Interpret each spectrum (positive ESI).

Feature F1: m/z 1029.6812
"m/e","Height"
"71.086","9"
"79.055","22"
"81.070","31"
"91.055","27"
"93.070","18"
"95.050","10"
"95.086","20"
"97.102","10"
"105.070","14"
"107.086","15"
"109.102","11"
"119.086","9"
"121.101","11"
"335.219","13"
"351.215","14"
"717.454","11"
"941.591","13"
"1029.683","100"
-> Small ions: 121.101 C9H13+, 119.086 C9H11+, 109.102 C8H13+, 107.086 C8H11+, 105.070 C8H9+, 97.102 C7H13+, 95.086 C7H11+, 95.050 C6H7O+, 93.070 C7H9+, 91.055 C7H7+, 81.070 C6H9+, 79.055 C6H7+. Often a marker: 91.055 (benzyl or tropylium); isomers are possible. No confident formula. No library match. Retention time: 14.1 min.

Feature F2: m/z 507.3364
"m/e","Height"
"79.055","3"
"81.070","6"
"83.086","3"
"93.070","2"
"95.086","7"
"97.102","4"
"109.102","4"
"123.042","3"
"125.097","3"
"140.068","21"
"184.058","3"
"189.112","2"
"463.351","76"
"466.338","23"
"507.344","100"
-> Small ions: 109.102 C8H13+, 97.102 C7H13+, 95.086 C7H11+, 81.070 C6H9+. No confident formula. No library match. Retention time: 14.1 min.

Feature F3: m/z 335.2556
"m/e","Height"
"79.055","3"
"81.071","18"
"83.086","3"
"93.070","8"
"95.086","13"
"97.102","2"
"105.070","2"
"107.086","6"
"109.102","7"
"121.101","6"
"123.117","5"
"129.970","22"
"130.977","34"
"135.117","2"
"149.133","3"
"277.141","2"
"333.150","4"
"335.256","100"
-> Composition C19H36NaO3+; not identified further. Another ion of the same compound would help confirm this. (p = 0.97). Retention time: 14.1 min.
Peaks:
- 79.055: C6H7+
- 81.071: C6H9+
- 83.086: C6H11+
- 93.070: C7H9+
- 95.086: C7H11+
- 97.102: C7H13+
- 105.070: C8H9+
- 107.086: C8H11+
- 109.102: C8H13+
- 121.101: C9H13+
- 123.117: C9H15+
- 135.117: C10H15+
- 149.133: C11H17+
- 335.256: C19H36NaO3+ precursor

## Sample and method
Organism: Streptomyces clavuligerus
Acquired on: Q Exactive
Extract: methanol
Genotype: nocE overexpression
Dataset: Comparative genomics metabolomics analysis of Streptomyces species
